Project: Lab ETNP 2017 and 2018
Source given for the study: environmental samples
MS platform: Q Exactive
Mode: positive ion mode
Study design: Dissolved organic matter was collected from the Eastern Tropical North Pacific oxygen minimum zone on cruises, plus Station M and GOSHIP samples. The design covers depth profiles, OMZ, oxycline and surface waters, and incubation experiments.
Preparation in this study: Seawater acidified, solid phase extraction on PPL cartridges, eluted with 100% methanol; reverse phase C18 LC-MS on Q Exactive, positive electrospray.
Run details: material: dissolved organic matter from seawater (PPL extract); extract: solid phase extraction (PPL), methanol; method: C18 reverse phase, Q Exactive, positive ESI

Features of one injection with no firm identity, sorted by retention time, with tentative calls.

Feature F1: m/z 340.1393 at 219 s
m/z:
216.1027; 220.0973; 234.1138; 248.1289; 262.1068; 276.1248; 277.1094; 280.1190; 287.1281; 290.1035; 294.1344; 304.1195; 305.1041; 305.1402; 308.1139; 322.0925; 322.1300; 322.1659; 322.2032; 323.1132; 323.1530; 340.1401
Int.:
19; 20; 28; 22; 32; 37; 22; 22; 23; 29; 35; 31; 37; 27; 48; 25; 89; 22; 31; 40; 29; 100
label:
C13H14NO2+; C12H14NO3+; -; C14H18NO3+ loss of C2H4O4; C14H16NO4+ loss of C2H6O3; -; -; C14H18NO5+ loss of C2H4O2; -; C15H16NO5+ loss of CH6O2; C15H20NO5+ loss of CH2O2; -; -; -; C15H18NO6+ loss of CH4O; -; C16H20NO6+ loss of H2O; -; -; C16H19O7+ loss of NH3; -; precursor
Annotation: Ion C16H22NO7+, likely [M+H]+ of C16H21NO7; structure open. Estimated probability 0.70.

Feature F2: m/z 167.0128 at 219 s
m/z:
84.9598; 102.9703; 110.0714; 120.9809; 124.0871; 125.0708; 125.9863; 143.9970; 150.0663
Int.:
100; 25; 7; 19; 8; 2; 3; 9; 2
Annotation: Likely inorganic or metal-containing ion. Estimated probability 0.80.

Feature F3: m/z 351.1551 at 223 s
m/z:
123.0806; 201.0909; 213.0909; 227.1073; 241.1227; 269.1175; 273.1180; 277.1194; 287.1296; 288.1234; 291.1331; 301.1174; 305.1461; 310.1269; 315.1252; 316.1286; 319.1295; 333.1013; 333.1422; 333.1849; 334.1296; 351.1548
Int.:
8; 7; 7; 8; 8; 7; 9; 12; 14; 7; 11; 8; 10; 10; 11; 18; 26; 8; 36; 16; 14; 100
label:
C8H11O+; C13H13O2+; C14H13O2+; C15H15O2+; C16H17O2+; -; -; C14H17N2O4+ loss of C3H6O2; -; C16H18NO4+ loss of CH5NO2; C15H19N2O4+ loss of C2H4O2; C16H17N2O4+ loss of CH6O2; -; -; -; -; C16H19N2O5+ loss of CH4O; -; -; -; C17H20NO6+ loss of NH3; precursor
Annotation: Ion formula probably C17H23N2O6+. Estimated probability 0.75.

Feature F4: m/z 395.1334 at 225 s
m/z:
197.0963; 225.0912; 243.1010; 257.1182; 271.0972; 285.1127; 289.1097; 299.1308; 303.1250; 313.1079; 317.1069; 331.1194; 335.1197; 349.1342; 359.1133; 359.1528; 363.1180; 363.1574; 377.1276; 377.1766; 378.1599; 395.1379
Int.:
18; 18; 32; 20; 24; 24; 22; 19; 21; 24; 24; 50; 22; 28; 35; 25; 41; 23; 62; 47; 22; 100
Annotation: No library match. No confident formula. Mass differences fit 2 H2O to 359.1133.

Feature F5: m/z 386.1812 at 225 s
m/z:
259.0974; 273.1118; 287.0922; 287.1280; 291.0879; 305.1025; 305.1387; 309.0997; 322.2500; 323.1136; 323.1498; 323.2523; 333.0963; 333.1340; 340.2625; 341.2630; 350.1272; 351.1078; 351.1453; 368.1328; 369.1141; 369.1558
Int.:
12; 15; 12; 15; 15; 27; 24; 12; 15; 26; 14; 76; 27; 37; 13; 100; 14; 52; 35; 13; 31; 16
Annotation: Ion C18H28NO8+, likely [M+NH4]+ of C18H24O8; structure open.

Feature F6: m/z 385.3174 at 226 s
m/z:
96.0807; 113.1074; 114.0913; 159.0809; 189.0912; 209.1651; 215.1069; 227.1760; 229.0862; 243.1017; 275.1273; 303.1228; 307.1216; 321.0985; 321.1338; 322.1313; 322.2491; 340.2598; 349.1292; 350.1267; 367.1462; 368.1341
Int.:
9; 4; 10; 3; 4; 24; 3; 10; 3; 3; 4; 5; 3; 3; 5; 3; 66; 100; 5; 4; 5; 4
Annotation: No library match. Formula candidates: C20H41N4O3+ (63% of fragment height). Mass differences fit C2H7N to 340.2598. Fragments with one fitting formula: 114.0913 C6H12NO+, 96.0807 C6H10N+.

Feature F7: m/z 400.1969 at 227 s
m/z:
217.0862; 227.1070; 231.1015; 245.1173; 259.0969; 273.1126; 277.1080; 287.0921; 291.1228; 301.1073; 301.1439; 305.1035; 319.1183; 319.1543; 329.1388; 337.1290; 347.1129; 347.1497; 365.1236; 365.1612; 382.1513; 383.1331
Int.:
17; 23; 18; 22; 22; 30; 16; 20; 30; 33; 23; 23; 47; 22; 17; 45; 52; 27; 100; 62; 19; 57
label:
C13H13O3+; -; -; -; -; C16H17O4+; -; C16H15O5+; C16H19O5+; C17H17O5+ loss of C2H13NO3; C18H21O4+ loss of CH9NO4; -; C17H19O6+ loss of C2H11NO2; C18H23O5+ loss of CH7NO3; C19H21O5+ loss of H9NO3; C17H21O7+ loss of C2H9NO; -; C19H23O6+ loss of 2 H2O + NH3; -; C19H25O7+ loss of H2O + NH3; -; -
Annotation: Ion C19H30NO8+, likely [M+NH4]+ of C19H26O8; structure open. Estimated probability 0.93.

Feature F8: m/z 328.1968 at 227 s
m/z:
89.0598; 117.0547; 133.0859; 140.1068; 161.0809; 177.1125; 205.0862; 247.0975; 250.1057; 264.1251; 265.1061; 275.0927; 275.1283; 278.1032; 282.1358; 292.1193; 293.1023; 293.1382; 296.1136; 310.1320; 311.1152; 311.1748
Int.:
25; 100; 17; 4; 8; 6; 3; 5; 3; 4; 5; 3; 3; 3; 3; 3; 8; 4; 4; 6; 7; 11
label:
C4H9O2+; C5H9O3+; C6H13O3+; -; C7H13O4+; C8H17O4+; -; -; -; -; -; -; -; -; -; -; -; -; -; -; -; -
Annotation: [M+NH4]+ of C13H26O8; a weak lead is COC(=O)COCCOCCOCCOCCOCCO or something close to it. Estimated probability 0.52.
Structure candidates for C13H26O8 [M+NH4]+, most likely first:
  COC(=O)COCCOCCOCCOCCOCCO (24%)
  something else (76%)

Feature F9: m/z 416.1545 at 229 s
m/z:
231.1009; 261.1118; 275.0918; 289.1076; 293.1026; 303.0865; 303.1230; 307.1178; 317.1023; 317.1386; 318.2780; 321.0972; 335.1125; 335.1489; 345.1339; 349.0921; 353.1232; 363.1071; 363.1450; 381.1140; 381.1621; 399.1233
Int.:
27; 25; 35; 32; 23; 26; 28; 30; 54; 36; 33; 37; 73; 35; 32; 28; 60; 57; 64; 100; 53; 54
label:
C14H15O3+; C15H17O4+; C15H15O5+; C16H17O5+; C15H17O6+; C16H15O6+; C17H19O5+; C16H19O6+; C17H17O6+ loss of CH9NO4; -; -; C16H17O7+ loss of C2H9NO3; C17H19O7+ loss of CH7NO3; -; -; C17H17O8+ loss of CH9NO2; C17H21O8+ loss of CH5NO2; C18H19O8+ loss of 2 H2O + NH3; -; -; -; -
Annotation: Ion C18H26NO10+, likely [M+NH4]+ of C18H22O10; structure open. Estimated probability 0.97.

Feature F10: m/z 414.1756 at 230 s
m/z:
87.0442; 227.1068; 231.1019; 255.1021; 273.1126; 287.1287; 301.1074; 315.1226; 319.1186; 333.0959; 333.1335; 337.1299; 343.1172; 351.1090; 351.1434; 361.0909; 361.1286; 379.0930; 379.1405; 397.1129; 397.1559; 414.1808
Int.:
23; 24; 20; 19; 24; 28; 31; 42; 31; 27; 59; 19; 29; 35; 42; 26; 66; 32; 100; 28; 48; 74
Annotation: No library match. Formula candidates: C19H28NO9+ (81% of fragment height). The first would be C19H24O9 as [M+NH4]+. Under C19H28NO9+: assigned ions: 379.1405 C19H23O8+, 361.1286 C19H21O7+, 351.1434 C18H23O7+, 351.1090 C17H19O8+, 343.1172 C19H19O6+, 333.1335 C18H21O6+, 333.0959 C17H17O7+, 319.1186 C17H19O6+, 315.1226 C18H19O5+, 301.1074 C17H17O5+, 287.1287 C17H19O4+, 273.1126 C16H17O4+, 255.1021 C16H15O3+, 231.1019 C14H15O3+, 227.1068 C15H15O2+, 87.0442 C4H7O2+.

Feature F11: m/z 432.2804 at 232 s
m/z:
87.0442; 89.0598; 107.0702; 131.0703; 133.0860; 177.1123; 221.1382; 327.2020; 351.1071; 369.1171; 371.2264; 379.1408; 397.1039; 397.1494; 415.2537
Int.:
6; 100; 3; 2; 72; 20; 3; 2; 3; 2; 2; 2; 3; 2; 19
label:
C4H7O2+; C4H9O2+ (piece *CCOCCO); -; -; C6H13O3+ (piece *CCOCCOCCO); C8H17O4+ (piece *CCOCCOCCOCCO); -; -; -; -; -; -; -; -; C18H39O10+ loss of NH3
Annotation: Likely Nonaethylene glycol, OCCOCCOCCOCCOCCOCCOCCOCCOCCO (C18H38O10, [M+NH4]+). Estimated probability 0.87.
Structure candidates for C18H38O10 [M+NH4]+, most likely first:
  Nonaethylene glycol, OCCOCCOCCOCCOCCOCCOCCOCCOCCO (87%)
  something else (13%)

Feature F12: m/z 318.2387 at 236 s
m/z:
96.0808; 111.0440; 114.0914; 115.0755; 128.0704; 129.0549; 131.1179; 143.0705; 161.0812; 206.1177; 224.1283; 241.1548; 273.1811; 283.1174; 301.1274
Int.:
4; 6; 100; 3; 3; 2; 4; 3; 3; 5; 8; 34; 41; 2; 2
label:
C6H10N+; C6H7O2+; C6H12NO+; -; -; -; C6H15N2O+; -; -; -; -; C12H21N2O3+ loss of C3H11NO; C13H25N2O4+ loss of C2H7N; -; -
Annotation: Ion C15H32N3O4+, likely [M+NH4]+ of C15H28N2O4; structure open. Estimated probability 0.75.

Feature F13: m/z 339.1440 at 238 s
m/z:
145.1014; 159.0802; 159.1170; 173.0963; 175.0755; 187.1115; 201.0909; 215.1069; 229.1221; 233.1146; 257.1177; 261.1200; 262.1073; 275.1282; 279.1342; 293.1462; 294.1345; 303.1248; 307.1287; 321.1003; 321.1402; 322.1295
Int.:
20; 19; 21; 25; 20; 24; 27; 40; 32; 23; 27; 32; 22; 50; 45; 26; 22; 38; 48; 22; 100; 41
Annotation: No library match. No confident formula. Mass differences fit CH2O2 + H2O to 275.1282, C6H12O6 to 159.0802. Fragments with one fitting formula: 159.1170 C12H15+, 145.1014 C11H13+.

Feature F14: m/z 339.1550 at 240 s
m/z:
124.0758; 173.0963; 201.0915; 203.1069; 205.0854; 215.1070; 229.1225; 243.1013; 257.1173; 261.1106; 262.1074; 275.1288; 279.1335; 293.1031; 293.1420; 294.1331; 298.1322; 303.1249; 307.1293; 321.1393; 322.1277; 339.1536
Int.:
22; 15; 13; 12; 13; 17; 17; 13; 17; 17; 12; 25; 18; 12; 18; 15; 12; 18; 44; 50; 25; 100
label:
C7H10NO+; C12H13O+; C13H13O2+; C13H15O2+; C12H13O3+; C14H15O2+; C15H17O2+; C15H15O3+ loss of CH8N2O3; -; -; C14H16NO4+ loss of C2H7NO2; -; C14H19N2O4+ loss of C2H4O2; C15H17O6+ loss of CH6N2; -; C15H20NO5+ loss of CH3NO; -; -; C15H19N2O5+ loss of CH4O; -; C16H20NO6+ loss of NH3; precursor
Annotation: Ion formula probably C16H23N2O6+. Estimated probability 0.65.

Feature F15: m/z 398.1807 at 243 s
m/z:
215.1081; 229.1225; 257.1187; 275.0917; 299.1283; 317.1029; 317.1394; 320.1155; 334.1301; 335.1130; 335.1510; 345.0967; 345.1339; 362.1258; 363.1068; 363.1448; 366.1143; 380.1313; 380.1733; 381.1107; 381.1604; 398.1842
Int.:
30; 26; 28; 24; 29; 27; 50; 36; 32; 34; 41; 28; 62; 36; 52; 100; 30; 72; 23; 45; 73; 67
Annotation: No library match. No confident formula. Mass differences fit H2O + NH3 to 363.1448.

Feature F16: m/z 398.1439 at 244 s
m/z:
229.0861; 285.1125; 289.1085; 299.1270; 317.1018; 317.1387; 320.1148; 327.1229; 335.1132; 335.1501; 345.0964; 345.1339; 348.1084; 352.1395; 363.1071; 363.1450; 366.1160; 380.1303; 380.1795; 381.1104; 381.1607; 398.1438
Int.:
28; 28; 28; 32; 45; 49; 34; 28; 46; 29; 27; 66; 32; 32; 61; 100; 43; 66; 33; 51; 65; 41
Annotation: Composition C18H24NO9+; not identified further.

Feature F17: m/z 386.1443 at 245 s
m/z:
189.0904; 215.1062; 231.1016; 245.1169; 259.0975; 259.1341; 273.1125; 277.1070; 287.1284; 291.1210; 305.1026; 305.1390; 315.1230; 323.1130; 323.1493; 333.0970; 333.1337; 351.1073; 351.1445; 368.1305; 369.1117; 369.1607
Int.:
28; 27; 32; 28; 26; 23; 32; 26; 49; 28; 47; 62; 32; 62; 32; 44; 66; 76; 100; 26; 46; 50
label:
C12H13O2+; C14H15O2+; C14H15O3+; C15H17O3+; C15H15O4+; C16H19O3+; C16H17O4+; C15H17O5+; -; -; C16H17O6+ loss of CH7NO3; -; -; C16H19O7+ loss of CH5NO2; -; C17H17O7+ loss of 2 H2O + NH3; -; C17H19O8+ loss of H2O + NH3; -; -; -; -
Annotation: Ion C17H24NO9+, likely [M+NH4]+ of C17H20O9; structure open. Estimated probability 0.92.

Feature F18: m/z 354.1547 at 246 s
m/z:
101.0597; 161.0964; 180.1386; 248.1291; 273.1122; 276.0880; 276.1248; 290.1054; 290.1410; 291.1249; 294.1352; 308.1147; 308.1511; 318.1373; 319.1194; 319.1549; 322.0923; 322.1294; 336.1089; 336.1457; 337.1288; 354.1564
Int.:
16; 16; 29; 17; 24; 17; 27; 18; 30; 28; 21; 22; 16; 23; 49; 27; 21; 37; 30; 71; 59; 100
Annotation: Composition C17H24NO7+; not identified further.

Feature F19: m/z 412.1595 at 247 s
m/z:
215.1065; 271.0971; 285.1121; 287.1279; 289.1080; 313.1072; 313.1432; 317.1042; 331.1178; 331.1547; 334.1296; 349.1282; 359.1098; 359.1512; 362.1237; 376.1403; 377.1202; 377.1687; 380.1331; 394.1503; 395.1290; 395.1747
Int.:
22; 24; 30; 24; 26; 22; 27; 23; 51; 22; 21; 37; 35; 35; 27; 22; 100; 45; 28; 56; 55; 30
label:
C14H15O2+; C16H15O4+; C17H17O4+; C17H19O4+; C16H17O5+; C18H17O5+ loss of CH9NO4; -; -; C18H19O6+ loss of CH7NO3; -; C17H20NO6+ loss of C2H6O3; C18H21O7+ loss of CH5NO2; -; -; C18H20NO7+ loss of CH6O2; C19H22NO7+ loss of 2 H2O; -; -; C18H22NO8+ loss of CH4O; C19H24NO8+ loss of H2O; -; -
Annotation: Composition C19H26NO9+; not identified further. Estimated probability 0.98.

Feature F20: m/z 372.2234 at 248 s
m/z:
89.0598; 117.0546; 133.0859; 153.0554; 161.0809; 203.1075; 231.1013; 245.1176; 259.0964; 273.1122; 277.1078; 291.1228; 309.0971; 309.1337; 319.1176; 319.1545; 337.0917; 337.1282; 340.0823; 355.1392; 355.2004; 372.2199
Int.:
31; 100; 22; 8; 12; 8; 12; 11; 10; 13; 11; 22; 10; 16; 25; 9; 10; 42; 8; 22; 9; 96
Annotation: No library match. No confident formula. Fragments with one fitting formula: 153.0554 C8H9O3+, 133.0859 C6H13O3+, 117.0546 C5H9O3+, 89.0598 C4H9O2+. Possible markers: 133.0859 (polyethylene glycol unit), 89.0598 (polyethylene glycol unit).

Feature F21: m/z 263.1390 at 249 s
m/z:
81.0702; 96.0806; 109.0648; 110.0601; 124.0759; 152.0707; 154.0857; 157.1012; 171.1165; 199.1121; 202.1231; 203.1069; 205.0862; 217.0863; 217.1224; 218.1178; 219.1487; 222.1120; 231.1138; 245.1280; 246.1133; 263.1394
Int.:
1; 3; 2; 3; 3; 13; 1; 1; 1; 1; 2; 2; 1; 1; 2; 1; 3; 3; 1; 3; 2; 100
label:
C6H9+; C6H10N+; C7H9O+; C6H8NO+; C7H10NO+; C8H10NO2+; C8H12NO2+; C12H13+; C13H15+ loss of CH4N2O3; -; C13H16NO+ loss of CH3NO2; C13H15O2+ loss of CH4N2O; C12H13O3+ loss of C2H6N2; C13H13O3+ loss of CH6N2; -; C13H16NO2+ loss of CH3NO; C13H19N2O+ loss of CO2; C12H16NO3+ loss of C2H3N; C13H15N2O2+ loss of CH4O; C14H17N2O2+ loss of H2O; C14H16NO3+ loss of NH3; precursor
Annotation: Composition C14H19N2O3+; not identified further. A better scan would help confirm this. Estimated probability 0.94.

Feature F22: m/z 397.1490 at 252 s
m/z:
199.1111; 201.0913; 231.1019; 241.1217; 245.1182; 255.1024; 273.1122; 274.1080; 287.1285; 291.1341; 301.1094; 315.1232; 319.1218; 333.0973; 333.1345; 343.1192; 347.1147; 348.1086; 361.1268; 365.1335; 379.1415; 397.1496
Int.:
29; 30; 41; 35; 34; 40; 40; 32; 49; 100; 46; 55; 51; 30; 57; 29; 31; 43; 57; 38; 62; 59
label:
C14H15O+; C13H13O2+; C14H15O3+; C16H17O2+; C15H17O3+; C16H15O3+; C16H17O4+; -; C17H19O4+; -; -; C18H19O5+ loss of CH6O4; -; C17H17O7+ loss of C2H8O2; C18H21O6+ loss of CH2O2 + H2O; C19H19O6+ loss of 3 H2O; -; -; -; -; -; precursor
Annotation: Ion C19H25O9+, likely [M+H]+ of C19H24O9; structure open. Estimated probability 0.93.
